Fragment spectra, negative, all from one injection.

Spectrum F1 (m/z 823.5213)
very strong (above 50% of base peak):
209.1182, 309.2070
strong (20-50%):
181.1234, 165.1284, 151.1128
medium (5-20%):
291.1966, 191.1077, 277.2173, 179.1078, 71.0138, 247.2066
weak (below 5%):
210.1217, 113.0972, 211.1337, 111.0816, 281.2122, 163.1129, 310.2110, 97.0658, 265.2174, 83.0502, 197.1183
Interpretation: By mass alone: 151.1128 C10H15O-, 71.0138 C3H3O2-. Formula: undetermined. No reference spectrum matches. Energy setting: 27.5.

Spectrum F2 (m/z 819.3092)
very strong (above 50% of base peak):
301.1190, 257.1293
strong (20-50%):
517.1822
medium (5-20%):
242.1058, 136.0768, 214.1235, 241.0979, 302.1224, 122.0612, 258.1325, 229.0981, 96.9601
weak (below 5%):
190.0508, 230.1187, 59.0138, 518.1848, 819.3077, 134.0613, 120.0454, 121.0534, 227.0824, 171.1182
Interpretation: Ion formula C41H47N4O14-; adduct and structure open. Energy setting: 27.5.

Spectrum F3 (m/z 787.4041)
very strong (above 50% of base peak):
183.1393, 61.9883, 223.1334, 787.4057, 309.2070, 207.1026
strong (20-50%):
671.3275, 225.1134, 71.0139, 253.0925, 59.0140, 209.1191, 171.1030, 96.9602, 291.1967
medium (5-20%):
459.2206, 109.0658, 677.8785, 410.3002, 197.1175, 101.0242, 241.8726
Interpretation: By mass alone: 171.1030 C9H15O3-, 109.0658 C7H9O-, 101.0242 C4H5O3-, 71.0139 C3H3O2-, 59.0140 C2H3O2-. Formula: undetermined. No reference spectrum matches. Energy setting: 27.5.

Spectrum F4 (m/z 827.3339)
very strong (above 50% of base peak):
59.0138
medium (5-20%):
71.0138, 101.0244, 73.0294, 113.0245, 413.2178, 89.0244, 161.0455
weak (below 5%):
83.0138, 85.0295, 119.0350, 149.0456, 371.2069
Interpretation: Likely formula C38H54O17 ([M+HCOO]-, ion C39H55O19-). Energy setting: 27.5.
Annotated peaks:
59.0138: C2H3O2-
71.0138: C3H3O2-
73.0294: C3H5O2-
83.0138: C4H3O2-
89.0244: C3H5O3-
101.0244: C4H5O3-
113.0245: C5H5O3-
161.0455: C6H9O5-

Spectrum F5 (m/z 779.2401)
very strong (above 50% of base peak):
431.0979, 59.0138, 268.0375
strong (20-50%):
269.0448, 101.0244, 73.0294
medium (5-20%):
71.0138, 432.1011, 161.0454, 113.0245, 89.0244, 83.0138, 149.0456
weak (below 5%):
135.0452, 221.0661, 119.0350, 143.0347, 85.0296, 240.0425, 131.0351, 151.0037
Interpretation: By mass alone: 113.0245 C5H5O3-, 101.0244 C4H5O3-, 89.0244 C3H5O3-, 83.0138 C4H3O2-, 73.0294 C3H5O2-, 71.0138 C3H3O2-, 59.0138 C2H3O2-. Formula: undetermined. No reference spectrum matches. Energy setting: 27.5.

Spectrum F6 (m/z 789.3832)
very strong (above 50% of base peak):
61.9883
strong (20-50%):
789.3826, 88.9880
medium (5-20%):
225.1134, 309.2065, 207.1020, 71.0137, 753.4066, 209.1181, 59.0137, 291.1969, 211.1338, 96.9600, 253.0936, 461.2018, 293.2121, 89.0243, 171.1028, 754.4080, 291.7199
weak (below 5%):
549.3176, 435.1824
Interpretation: By mass alone: 171.1028 C9H15O3-, 89.0243 C3H5O3-, 71.0137 C3H3O2-, 59.0137 C2H3O2-. Formula: undetermined. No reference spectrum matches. Energy setting: 27.5.

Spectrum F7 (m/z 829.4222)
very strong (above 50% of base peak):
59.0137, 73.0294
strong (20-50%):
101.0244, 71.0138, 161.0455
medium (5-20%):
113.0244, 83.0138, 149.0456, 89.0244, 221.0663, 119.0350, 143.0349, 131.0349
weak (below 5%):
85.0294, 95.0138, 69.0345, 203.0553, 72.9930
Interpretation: Ion formula probably C41H65O17-. Energy setting: 27.5.
Annotated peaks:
59.0137: C2H3O2-
71.0138: C3H3O2-
73.0294: C3H5O2-
83.0138: C4H3O2-
85.0294: C4H5O2-
89.0244: C3H5O3-
101.0244: C4H5O3-
113.0244: C5H5O3-
119.0350: C4H7O4-
131.0349: C5H7O4-
143.0349: C6H7O4-
149.0456: C5H9O5-
161.0455: C6H9O5-

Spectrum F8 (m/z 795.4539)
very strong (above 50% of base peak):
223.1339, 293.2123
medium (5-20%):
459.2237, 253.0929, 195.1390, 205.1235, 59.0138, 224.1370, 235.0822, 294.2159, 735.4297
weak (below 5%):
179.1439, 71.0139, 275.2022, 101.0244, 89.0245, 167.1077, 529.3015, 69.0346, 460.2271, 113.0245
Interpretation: Ion formula probably C42H67O14-. Energy setting: 27.5.
Annotated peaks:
59.0138: C2H3O2-
71.0139: C3H3O2-
179.1439: C12H19O-
195.1390: C12H19O2-
205.1235: C13H17O2-
223.1339: C13H19O3-
235.0822: C9H15O7-
253.0929: C9H17O8-
275.2022: C18H27O2-
293.2123: C18H29O3-
459.2237: C22H35O10-

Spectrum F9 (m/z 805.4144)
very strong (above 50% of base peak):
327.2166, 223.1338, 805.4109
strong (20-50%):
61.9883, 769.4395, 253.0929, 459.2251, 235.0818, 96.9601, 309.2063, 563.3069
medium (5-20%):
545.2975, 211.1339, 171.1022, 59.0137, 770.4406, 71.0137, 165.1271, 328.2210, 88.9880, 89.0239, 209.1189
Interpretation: Precursor loses HCl to 769.4395. By mass alone: 71.0137 C3H3O2-, 59.0137 C2H3O2-. Formula: undetermined. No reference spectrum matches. Energy setting: 27.5.

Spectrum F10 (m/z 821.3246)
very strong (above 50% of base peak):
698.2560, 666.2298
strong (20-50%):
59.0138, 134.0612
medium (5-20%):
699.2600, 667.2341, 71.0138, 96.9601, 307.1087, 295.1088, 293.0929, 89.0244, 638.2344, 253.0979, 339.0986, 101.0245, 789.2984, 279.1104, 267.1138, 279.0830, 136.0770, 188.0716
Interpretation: Likely formula C41H50N4O14 ([M-H]-, ion C41H49N4O14-). Energy setting: 27.5.

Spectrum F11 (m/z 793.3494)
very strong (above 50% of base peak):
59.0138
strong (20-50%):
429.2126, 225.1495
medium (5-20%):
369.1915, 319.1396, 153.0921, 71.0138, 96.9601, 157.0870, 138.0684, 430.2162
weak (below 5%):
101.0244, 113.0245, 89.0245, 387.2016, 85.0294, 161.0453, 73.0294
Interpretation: By mass alone: 157.0870 C8H13O3-, 71.0138 C3H3O2-, 59.0138 C2H3O2-. Formula: undetermined. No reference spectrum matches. Energy setting: 27.5.

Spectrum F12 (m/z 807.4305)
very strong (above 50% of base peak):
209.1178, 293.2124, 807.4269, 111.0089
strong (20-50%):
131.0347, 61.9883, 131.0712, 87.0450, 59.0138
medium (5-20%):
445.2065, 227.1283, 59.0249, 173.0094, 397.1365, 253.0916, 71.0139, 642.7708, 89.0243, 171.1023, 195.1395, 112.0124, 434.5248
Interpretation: By mass alone: 111.0089 C5H3O3-, 89.0243 C3H5O3-, 87.0450 C4H7O2-, 71.0139 C3H3O2-, 59.0138 C2H3O2-. Formula: undetermined. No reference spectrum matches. Energy setting: 27.5.

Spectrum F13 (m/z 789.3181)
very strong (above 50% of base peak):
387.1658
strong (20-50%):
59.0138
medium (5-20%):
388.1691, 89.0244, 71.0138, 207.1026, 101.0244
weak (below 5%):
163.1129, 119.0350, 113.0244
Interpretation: Ion formula probably C36H53O19-. Energy setting: 27.5.

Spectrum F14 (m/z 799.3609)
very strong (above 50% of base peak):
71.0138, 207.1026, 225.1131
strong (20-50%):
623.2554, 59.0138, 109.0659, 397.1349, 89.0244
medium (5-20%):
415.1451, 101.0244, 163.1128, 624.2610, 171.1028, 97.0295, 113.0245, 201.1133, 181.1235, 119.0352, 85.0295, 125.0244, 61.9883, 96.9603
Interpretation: By mass alone: 171.1028 C9H15O3-, 163.1128 C11H15O-, 125.0244 C6H5O3-, 119.0352 C4H7O4-, 113.0245 C5H5O3-, 109.0659 C7H9O-, 101.0244 C4H5O3-, 97.0295 C5H5O2-, 89.0244 C3H5O3-, 85.0295 C4H5O2-, 71.0138 C3H3O2-, 59.0138 C2H3O2-. Formula: undetermined. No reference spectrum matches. Energy setting: 27.5.

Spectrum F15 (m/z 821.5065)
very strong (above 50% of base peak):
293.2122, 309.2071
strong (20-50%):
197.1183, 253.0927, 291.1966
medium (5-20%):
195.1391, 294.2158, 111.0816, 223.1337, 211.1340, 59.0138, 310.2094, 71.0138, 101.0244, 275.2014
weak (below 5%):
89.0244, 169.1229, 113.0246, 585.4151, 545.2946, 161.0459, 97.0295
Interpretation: By mass alone: 111.0816 C7H11O-, 101.0244 C4H5O3-, 71.0138 C3H3O2-, 59.0138 C2H3O2-. Formula: undetermined. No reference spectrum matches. Energy setting: 27.5.

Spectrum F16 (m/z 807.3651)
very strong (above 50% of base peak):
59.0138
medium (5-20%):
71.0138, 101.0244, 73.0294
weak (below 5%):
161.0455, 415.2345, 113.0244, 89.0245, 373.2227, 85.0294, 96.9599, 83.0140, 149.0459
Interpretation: By mass alone: 101.0244 C4H5O3-, 73.0294 C3H5O2-, 71.0138 C3H3O2-, 59.0138 C2H3O2-. Formula: undetermined. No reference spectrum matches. Energy setting: 27.5.

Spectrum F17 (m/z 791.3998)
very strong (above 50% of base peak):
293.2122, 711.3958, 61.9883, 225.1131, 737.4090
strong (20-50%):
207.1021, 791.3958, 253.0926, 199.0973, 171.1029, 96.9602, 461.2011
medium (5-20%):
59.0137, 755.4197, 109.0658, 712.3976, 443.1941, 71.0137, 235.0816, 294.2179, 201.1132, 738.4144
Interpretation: By mass alone: 171.1029 C9H15O3-, 109.0658 C7H9O-, 71.0137 C3H3O2-, 59.0137 C2H3O2-. Formula: undetermined. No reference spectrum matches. Energy setting: 27.5.

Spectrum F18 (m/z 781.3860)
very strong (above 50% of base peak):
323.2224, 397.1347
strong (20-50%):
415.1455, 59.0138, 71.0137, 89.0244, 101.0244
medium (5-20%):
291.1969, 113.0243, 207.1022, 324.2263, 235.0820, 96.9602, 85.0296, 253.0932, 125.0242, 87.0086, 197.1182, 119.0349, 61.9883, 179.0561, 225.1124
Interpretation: Ion formula probably C36H61O18-. Energy setting: 27.5.

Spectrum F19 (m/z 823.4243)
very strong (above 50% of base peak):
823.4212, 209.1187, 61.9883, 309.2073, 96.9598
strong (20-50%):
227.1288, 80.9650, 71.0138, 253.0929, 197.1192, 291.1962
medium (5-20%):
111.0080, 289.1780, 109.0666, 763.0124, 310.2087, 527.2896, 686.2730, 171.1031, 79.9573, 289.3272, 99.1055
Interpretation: By mass alone: 171.1031 C9H15O3-, 109.0666 C7H9O-, 71.0138 C3H3O2-. Formula: undetermined. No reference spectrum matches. Energy setting: 27.5.

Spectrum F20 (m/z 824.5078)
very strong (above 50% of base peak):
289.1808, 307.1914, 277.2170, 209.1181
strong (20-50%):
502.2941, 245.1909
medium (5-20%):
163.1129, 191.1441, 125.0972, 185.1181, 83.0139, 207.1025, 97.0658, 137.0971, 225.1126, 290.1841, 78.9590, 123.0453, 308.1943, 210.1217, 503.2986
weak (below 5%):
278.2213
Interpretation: Likely formula C44H76NO11P ([M-H]-, ion C44H75NO11P-). Likely class: Glycerophospholipids. Energy setting: 27.5.
Possible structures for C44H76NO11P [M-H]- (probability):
CCC=CCC=CCC=CCCCCCCCC(=O)OCC(COP(=O)([O-])OCC[N+](C)(C)C)OC(=O)CC=CCC1C(O)CC(O)C1C=CC(O)CCCCC: 0.10
CCC=CCC=CCC=CCCCCCCCC(=O)OC(COC(=O)CC=CCC1C(O)CC(O)C1C=CC(O)CCCCC)COP(=O)([O-])OCC[N+](C)(C)C: 0.04
other: 0.86
Annotated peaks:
78.9590: O3P-
83.0139: C4H3O2-
97.0658: C6H9O-
123.0453: C7H7O2-
125.0972: C8H13O-
137.0971: C9H13O-
163.1129: C11H15O-
185.1181: C10H17O3-
191.1441: C13H19O-
207.1025: C12H15O3-
209.1181: C12H17O3-
245.1909: C17H25O-
289.1808: C18H25O3-
502.2941: C25H45NO7P-

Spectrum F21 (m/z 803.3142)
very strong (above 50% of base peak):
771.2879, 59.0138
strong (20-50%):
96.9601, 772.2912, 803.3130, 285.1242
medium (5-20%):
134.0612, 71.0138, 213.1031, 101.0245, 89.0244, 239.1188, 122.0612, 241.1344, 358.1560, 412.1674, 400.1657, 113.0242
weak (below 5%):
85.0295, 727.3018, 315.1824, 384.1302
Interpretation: Ion formula C41H47N4O13-; adduct and structure open. Energy setting: 27.5.

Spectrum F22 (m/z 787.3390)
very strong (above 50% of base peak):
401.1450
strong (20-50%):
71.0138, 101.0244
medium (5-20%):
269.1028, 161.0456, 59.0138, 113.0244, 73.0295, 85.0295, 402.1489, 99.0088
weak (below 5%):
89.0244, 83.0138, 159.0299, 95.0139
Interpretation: By mass alone: 113.0244 C5H5O3-, 101.0244 C4H5O3-, 99.0088 C4H3O3-, 85.0295 C4H5O2-, 73.0295 C3H5O2-, 71.0138 C3H3O2-, 59.0138 C2H3O2-. Formula: undetermined. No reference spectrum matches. Energy setting: 27.5.

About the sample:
Study organism: Boehmeria nivea
Mass spectrometer: Q Exactive
Data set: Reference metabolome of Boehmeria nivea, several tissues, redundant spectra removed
